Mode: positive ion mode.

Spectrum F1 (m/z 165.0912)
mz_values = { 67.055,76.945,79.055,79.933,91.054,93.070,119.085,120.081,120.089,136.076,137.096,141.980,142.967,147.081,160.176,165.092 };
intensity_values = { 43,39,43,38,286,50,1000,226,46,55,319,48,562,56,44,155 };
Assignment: Neutral losses: CO to 137.096, CH2O2 to 119.085. Low-mass fragments fit 137.096 C9H13O+, 136.076 C8H10NO+, 120.081 C8H10N+, 119.085 C9H11+, 91.054 C7H7+. Formula: undetermined. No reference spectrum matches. RT = 2.7 min

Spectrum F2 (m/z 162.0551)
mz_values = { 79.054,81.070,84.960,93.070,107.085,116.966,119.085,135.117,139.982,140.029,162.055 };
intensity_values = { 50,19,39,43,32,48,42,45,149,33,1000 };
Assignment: Composition C9H8NO2+; not identified further. A better scan would help confirm this. RT = 2.8 min

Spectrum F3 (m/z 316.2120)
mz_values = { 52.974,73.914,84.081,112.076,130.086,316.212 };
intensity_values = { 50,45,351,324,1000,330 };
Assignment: Likely formula C16H29NO5 ([M+H]+, ion C16H30NO5+). Estimated probability 0.73. RT = 2.8 min.
Peak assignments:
  84.081: C5H10N+
  112.076: C6H10NO+
  130.086: C6H12NO2+
  316.212: C16H30NO5+ (precursor)

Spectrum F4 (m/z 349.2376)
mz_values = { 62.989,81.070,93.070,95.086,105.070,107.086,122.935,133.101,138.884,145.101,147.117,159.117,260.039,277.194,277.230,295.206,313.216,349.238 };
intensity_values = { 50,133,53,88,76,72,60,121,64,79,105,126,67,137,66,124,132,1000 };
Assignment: Likely formula C21H32O4 ([M+H]+, ion C21H33O4+). Estimated probability 0.79. RT = 2.9 min.
Chance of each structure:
  0.23 17alpha,21-Dihydroxypregnenolone, CC12CCC(O)CC1=CCC1C2CCC2(C)C1CCC2(O)C(=O)CO as [M+H]+
  0.08 CC12CCC(O)CC1CCC1C2C(O)CC2(C)C1CCC2(O)C(=O)CO as [M+H-H2O]+
  0.05 3b,15b,17a-Trihydroxy-pregnenone, CC(=O)C1(O)CC(O)C2C3CC=C4CC(O)CCC4(C)C3CCC21C as [M+H]+
  0.05 16alpha,17alpha-dihydroxypregnenolone, CC(=O)C1(O)C(O)CC2C3CC=C4CC(O)CCC4(C)C3CCC21C as [M+H]+
  0.59 other
Peak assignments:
  81.070: C6H9+
  93.070: C7H9+
  95.086: C7H11+
  105.070: C8H9+
  107.086: C8H11+
  133.101: C10H13+
  145.101: C11H13+
  147.117: C11H15+
  159.117: C12H15+
  277.194: C21H25+
  295.206: C21H27O+
  313.216: C21H29O2+
  349.238: C21H33O4+ (precursor)

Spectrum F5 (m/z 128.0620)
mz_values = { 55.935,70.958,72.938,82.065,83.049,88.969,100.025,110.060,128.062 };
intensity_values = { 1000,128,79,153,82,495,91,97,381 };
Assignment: Reads as inorganic or metal-containing ion. A better scan would help confirm this. Estimated probability 0.78. RT = 3.0 min

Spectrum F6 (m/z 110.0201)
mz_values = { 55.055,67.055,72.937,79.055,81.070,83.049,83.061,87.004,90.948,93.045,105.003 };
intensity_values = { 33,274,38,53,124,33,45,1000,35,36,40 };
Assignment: Reads as magnesium adduct ion (MgC2H4N3O+). A better scan would help confirm this. Estimated probability 0.90. RT = 3.1 min

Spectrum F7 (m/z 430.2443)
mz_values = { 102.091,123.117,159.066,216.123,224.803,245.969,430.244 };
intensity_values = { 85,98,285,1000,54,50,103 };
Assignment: Likely COC(=O)CCC(=O)OCCN1C(C)(C)CC(OC(=O)CCC(=O)OC)CC1(C)C (C21H35NO8, [M+H]+). Estimated probability 0.76. RT = 3.1 min.
Chance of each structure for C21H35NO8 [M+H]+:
  0.76 COC(=O)CCC(=O)OCCN1C(C)(C)CC(OC(=O)CCC(=O)OC)CC1(C)C
  0.24 other
Peak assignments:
  102.091: C5H12NO+
  123.117: C9H15+
  159.066: C7H11O4+ (piece *CCOC(=O)CCC(=O)OC)
  216.123: C10H18NO4+
  430.244: C21H36NO8+ (precursor)

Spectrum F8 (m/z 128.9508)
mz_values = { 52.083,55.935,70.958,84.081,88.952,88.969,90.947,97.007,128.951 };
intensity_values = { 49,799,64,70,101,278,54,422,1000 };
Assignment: Reads as inorganic or metal-containing ion. Estimated probability 0.80. RT = 3.2 min

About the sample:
Organism: Rattus
Mass spectrometer: Q Exactive
Preparation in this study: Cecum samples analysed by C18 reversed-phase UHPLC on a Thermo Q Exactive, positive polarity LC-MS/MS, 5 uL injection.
Material: cecum
Method: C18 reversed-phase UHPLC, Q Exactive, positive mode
Project: SEED - Rat Cecum
